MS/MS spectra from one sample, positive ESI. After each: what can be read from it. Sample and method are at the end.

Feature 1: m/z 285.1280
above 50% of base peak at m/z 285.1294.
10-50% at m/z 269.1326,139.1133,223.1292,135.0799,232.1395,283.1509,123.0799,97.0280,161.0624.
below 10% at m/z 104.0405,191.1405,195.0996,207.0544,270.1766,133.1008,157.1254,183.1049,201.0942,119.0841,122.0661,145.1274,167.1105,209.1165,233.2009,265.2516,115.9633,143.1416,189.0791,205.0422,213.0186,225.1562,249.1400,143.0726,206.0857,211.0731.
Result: Composition C12H22NaO6+; not identified further. This ion alone may not settle the call. Observed at 2.9 min.

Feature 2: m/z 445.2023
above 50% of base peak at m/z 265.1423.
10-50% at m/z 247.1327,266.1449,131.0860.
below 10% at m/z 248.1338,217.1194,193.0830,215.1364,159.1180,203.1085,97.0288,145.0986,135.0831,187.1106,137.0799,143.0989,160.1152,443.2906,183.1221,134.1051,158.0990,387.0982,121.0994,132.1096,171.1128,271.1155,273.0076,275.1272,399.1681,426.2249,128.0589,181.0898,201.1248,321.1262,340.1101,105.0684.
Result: Likely formula C21H32O10 ([M+H]+, ion C21H33O10+). A better scan would help confirm this. Observed at 2.4 min.
Peak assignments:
  m/z 265.1423 C15H21O4+ loss of C6H12O6
  m/z 247.1327 C15H19O3+ loss of C6H14O7
  m/z 217.1194 C14H17O2+
  m/z 193.0830 C11H13O3+
  m/z 187.1106 C13H15O+
  m/z 145.0986 C11H13+
  m/z 137.0799 C5H13O4+
  m/z 131.0860 C10H11+
  m/z 97.0288 C5H5O2+
Ranked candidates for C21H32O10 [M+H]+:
  0.35 dihydrophaseic acid 4-O-glucoside, CC(C=CC1(O)C2(C)COC1(C)CC(OC1OC(CO)C(O)C(O)C1O)C2)=CC(=O)O
  0.65 other

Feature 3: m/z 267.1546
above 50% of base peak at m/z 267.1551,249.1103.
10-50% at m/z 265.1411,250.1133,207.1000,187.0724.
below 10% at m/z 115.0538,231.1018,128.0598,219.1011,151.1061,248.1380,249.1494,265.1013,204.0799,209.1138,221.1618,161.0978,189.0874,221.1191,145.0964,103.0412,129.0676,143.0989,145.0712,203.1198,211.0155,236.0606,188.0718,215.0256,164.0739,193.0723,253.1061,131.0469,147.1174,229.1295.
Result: Best ion formula, uncertain: C13H24NaO4+. A better scan would help confirm this. Observed at 2.5 min.

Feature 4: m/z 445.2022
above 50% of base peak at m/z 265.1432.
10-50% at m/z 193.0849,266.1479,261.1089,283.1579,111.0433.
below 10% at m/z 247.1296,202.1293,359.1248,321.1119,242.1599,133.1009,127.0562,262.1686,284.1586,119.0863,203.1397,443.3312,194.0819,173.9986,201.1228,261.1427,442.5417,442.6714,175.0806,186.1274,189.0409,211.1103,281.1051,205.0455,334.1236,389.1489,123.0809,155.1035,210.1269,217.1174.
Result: Best ion formula, uncertain: C21H33O10+. A better scan would help confirm this. Observed at 2.4 min.
Peak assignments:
  m/z 265.1432 C15H21O4+ loss of C6H12O6
  m/z 247.1296 C15H19O3+ loss of C6H14O7
  m/z 211.1103 C15H15O+
  m/z 203.1397 C14H19O+
  m/z 193.0849 C11H13O3+
  m/z 133.1009 C10H13+
  m/z 123.0809 C8H11O+
  m/z 119.0863 C9H11+
  m/z 111.0433 C6H7O2+
Ranked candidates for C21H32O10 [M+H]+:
  0.11 dihydrophaseic acid 4-O-glucoside, CC(C=CC1(O)C2(C)COC1(C)CC(OC1OC(CO)C(O)C(O)C1O)C2)=CC(=O)O
  0.89 other

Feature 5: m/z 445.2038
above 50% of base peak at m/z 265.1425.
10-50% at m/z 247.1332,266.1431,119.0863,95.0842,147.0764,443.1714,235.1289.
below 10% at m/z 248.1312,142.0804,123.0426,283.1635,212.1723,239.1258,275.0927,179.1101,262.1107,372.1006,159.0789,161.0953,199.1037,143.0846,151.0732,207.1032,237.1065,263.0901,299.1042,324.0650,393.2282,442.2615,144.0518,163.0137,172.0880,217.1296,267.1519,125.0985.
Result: Tentatively dihydrophaseic acid 4-O-glucoside, CC(C=CC1(O)C2(C)COC1(C)CC(OC1OC(CO)C(O)C(O)C1O)C2)=CC(=O)O or a related isomer (C21H32O10, [M+H]+). Observed at 2.4 min.
Peak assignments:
  m/z 275.0927 C8H19O10+ loss of C13H14
  m/z 265.1425 C15H21O4+ loss of C6H12O6
  m/z 247.1332 C15H19O3+ loss of C6H14O7
  m/z 239.1258 C13H19O4+
  m/z 235.1289 C14H19O3+
  m/z 161.0953 C11H13O+
  m/z 159.0789 C11H11O+
  m/z 151.0732 C9H11O2+
  m/z 143.0846 C11H11+
  m/z 123.0426 C7H7O2+
  m/z 119.0863 C9H11+
  m/z 95.0842 C7H11+
Ranked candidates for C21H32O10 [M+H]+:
  0.54 dihydrophaseic acid 4-O-glucoside, CC(C=CC1(O)C2(C)COC1(C)CC(OC1OC(CO)C(O)C(O)C1O)C2)=CC(=O)O
  0.46 other

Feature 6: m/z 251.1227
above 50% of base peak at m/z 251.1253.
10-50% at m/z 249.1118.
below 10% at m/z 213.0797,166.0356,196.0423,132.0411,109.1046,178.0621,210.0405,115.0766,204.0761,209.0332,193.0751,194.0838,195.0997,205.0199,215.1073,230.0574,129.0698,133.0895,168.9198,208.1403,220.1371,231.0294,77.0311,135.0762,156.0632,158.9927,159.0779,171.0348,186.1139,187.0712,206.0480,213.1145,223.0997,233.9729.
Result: Best ion formula, uncertain: C12H20NaO4+. A better scan would help confirm this. Observed at 2.3 min.

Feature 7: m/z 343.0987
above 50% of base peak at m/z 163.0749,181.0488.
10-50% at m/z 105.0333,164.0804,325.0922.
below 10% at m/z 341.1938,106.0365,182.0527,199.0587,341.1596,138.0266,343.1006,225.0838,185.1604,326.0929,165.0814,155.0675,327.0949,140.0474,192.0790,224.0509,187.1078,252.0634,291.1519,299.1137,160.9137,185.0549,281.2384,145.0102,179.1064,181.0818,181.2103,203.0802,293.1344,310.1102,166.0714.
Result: Best ion formula, uncertain: C15H19O9+. A better scan would help confirm this. Observed at 2.7 min.
Peak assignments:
  m/z 343.1006 precursor
  m/z 325.0922 C15H17O8+ loss of H2O
  m/z 199.0587 C9H11O5+ loss of C6H8O4
  m/z 181.0488 C9H9O4+ loss of C6H10O5
  m/z 163.0749 C10H11O2+ loss of C5H8O7
  m/z 105.0333 C7H5O+
Ranked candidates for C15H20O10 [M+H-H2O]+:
  0.21 COc1cc(C(=O)OCC2OC(O)C(O)C(O)C2O)cc(OC)c1O
  0.06 Benzoic acid + 1O, 2MeO, O-Hex, COc1cc(C(=O)OC2OC(CO)C(O)C(O)C2O)cc(OC)c1O
  0.03 COc1cc(C(=O)OC2C(O)OC(CO)C(O)C2O)cc(OC)c1O
  0.03 COc1cc(C(=O)OC2C(O)C(O)OC(CO)C2O)cc(OC)c1O (in silico)
  0.67 other

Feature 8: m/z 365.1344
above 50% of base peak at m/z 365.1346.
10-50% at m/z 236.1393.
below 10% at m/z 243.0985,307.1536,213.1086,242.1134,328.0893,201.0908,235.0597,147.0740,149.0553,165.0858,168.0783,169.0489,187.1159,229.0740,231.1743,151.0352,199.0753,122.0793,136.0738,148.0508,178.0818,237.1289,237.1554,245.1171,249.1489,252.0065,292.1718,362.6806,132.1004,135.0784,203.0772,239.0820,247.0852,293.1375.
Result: Tentatively Di(propylene glycol) dibenzoate, CC(COCC(C)OC(=O)c1ccccc1)OC(=O)c1ccccc1 or a related isomer (C20H22O5, [M+Na]+). This ion alone may not settle the call. Observed at 3.0 min.
Peak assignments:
  m/z 365.1346 precursor
  m/z 245.1171 C15H17O3+ loss of C5H5NaO2
  m/z 237.1289 C17H17O+ loss of C3H5NaO4
  m/z 235.0597 C12H11O5+ loss of C8H11Na
  m/z 201.0908 C13H13O2+ loss of C7H9NaO3
  m/z 199.0753 C13H11O2+ loss of C7H11NaO3
  m/z 169.0489 C8H9O4+ loss of C12H13NaO
  m/z 165.0858 C8H14NaO2+
  m/z 151.0352 C6H8NaO3+
  m/z 149.0553 C7H10NaO2+

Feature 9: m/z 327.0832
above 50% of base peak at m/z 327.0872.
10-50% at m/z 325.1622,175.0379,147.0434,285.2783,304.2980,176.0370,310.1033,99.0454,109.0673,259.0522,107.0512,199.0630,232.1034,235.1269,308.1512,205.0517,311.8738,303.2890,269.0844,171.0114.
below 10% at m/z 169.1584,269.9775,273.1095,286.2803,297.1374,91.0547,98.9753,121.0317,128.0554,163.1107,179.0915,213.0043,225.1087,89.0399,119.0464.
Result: Best ion formula, uncertain: C18H15O6+. A better scan would help confirm this. Some main peaks are unassigned, so the spectrum may be mixed. Observed at 2.6 min.

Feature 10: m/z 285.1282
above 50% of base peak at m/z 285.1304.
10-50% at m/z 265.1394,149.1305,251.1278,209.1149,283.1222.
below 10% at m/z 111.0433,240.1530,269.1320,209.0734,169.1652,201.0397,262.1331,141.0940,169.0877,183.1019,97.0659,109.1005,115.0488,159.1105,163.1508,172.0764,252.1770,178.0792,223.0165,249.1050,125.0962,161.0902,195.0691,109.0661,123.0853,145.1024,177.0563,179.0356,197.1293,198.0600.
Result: Composition C12H22NaO6+; not identified further. This ion alone may not settle the call. Observed at 2.9 min.

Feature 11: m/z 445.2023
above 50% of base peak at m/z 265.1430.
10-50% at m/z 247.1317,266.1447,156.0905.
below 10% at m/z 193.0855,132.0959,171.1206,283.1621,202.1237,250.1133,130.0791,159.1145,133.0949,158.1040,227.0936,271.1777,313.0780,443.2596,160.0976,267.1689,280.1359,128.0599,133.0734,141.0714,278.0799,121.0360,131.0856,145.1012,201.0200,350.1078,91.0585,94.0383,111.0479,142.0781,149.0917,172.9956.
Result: Tentatively dihydrophaseic acid 4-O-glucoside, CC(C=CC1(O)C2(C)COC1(C)CC(OC1OC(CO)C(O)C(O)C1O)C2)=CC(=O)O or a related isomer (C21H32O10, [M+H]+). A better scan would help confirm this. Observed at 2.4 min.
Peak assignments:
  m/z 265.1430 C15H21O4+ loss of C6H12O6
  m/z 247.1317 C15H19O3+ loss of C6H14O7
  m/z 193.0855 C11H13O3+
  m/z 159.1145 C12H15+
  m/z 145.1012 C11H13+
  m/z 131.0856 C10H11+
Ranked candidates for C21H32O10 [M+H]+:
  0.42 dihydrophaseic acid 4-O-glucoside, CC(C=CC1(O)C2(C)COC1(C)CC(OC1OC(CO)C(O)C(O)C1O)C2)=CC(=O)O
  0.58 other

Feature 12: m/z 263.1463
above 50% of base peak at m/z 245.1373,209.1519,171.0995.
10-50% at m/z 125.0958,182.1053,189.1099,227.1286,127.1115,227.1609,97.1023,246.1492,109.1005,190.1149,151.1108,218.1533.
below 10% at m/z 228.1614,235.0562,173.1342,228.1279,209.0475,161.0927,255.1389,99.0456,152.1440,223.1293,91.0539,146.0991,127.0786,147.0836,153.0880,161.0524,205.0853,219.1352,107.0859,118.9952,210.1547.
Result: Tentatively the lipid MG 9:1;O2 (C12H22O6, [M+H]+). Observed at 2.9 min.
Peak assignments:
  m/z 245.1373 C12H21O5+ loss of H2O
  m/z 227.1286 C12H19O4+ loss of 2 H2O
  m/z 189.1099 C9H17O4+ loss of C3H6O2
  m/z 171.0995 C9H15O3+ loss of C3H8O3
  m/z 151.1108 C10H15O+ loss of C2H8O5
  m/z 127.1115 C8H15O+ loss of C4H8O5
  m/z 125.0958 C8H13O+ loss of C4H10O5
  m/z 118.9952 C3H3O5+ loss of C9H20O
  m/z 109.1005 C8H13+ loss of C4H10O6
  m/z 107.0859 C8H11+ loss of C4H12O6
  m/z 97.1023 C7H13+ loss of C5H10O6
  m/z 91.0539 C7H7+ loss of C5H16O6

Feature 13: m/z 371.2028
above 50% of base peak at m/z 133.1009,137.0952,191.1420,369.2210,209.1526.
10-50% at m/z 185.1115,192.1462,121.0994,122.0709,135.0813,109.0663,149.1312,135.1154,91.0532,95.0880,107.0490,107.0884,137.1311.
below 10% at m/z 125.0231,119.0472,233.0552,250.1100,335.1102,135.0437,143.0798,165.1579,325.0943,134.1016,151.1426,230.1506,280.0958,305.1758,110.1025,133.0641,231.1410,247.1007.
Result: Best ion formula, uncertain: C19H31O7+. Observed at 2.9 min.
Peak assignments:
  m/z 305.1758 C18H25O4+ loss of CH6O3
  m/z 209.1526 C13H21O2+ loss of C6H10O5
  m/z 191.1420 C13H19O+ loss of C6H12O6
  m/z 149.1312 C11H17+
  m/z 137.1311 C10H17+
  m/z 137.0952 C9H13O+
  m/z 135.1154 C10H15+
  m/z 135.0813 C9H11O+
  m/z 135.0437 C8H7O2+
  m/z 133.1009 C10H13+
  m/z 133.0641 C9H9O+
  m/z 125.0231 C6H5O3+
  m/z 121.0994 C9H13+
  m/z 119.0472 C8H7O+
  m/z 107.0490 C7H7O+
  m/z 91.0532 C7H7+

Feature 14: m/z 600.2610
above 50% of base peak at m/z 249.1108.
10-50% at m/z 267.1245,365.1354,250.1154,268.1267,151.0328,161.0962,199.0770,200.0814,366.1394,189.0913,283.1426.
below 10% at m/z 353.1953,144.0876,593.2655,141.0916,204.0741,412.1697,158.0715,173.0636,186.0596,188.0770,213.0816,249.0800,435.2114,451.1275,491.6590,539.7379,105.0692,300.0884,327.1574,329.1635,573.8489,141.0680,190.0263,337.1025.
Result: Best ion formula, uncertain: C28H42NO13+. Observed at 2.6 min.
Peak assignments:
  m/z 435.2114 C27H31O5+ loss of CH11NO8
  m/z 353.1953 C19H29O6+
  m/z 327.1574 C20H23O4+
  m/z 249.1108 C14H17O4+
  m/z 189.0913 C12H13O2+
  m/z 186.0596 C4H12NO7+
  m/z 161.0962 C11H13O+
  m/z 141.0916 C8H13O2+
  m/z 141.0680 C11H9+
  m/z 105.0692 C8H9+

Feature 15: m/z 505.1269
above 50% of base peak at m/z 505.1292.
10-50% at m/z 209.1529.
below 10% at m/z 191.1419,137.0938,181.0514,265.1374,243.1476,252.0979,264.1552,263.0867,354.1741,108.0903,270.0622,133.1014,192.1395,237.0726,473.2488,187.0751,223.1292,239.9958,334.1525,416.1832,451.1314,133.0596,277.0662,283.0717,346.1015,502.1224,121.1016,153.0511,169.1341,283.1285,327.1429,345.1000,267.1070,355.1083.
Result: Best ion formula, uncertain: C22H26NaO12+. This ion alone may not settle the call. Observed at 2.8 min.
Peak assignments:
  m/z 505.1292 precursor
  m/z 345.1000 C11H21O12+ loss of C11H5Na
  m/z 283.0717 C20H11O2+
  m/z 267.1070 C10H19O8+
  m/z 209.1529 C13H21O2+
  m/z 191.1419 C13H19O+
  m/z 187.0751 C12H11O2+
  m/z 153.0511 C6H10NaO3+
  m/z 133.1014 C10H13+
  m/z 121.1016 C9H13+

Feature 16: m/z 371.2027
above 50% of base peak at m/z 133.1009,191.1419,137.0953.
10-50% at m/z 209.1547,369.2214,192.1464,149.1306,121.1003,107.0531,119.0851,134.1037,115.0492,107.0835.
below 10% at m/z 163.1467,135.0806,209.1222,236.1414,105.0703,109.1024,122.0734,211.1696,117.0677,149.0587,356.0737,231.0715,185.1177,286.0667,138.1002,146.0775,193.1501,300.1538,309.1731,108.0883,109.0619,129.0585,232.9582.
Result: Best ion formula, uncertain: C19H31O7+. A better scan would help confirm this. Observed at 3.0 min.
Peak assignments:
  m/z 211.1696 C13H23O2+ loss of C6H8O5
  m/z 209.1547 C13H21O2+ loss of C6H10O5
  m/z 191.1419 C13H19O+ loss of C6H12O6
  m/z 185.1177 C10H17O3+ loss of C9H14O4
  m/z 163.1467 C12H19+
  m/z 149.1306 C11H17+
  m/z 149.0587 C9H9O2+
  m/z 137.0953 C9H13O+
  m/z 135.0806 C9H11O+
  m/z 133.1009 C10H13+
  m/z 121.1003 C9H13+
  m/z 119.0851 C9H11+
  m/z 117.0677 C9H9+
  m/z 109.1024 C8H13+
  m/z 107.0835 C8H11+
  m/z 105.0703 C8H9+

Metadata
Organism: Homo sapiens
Acquired on: maXis
Material: skin swab
Project: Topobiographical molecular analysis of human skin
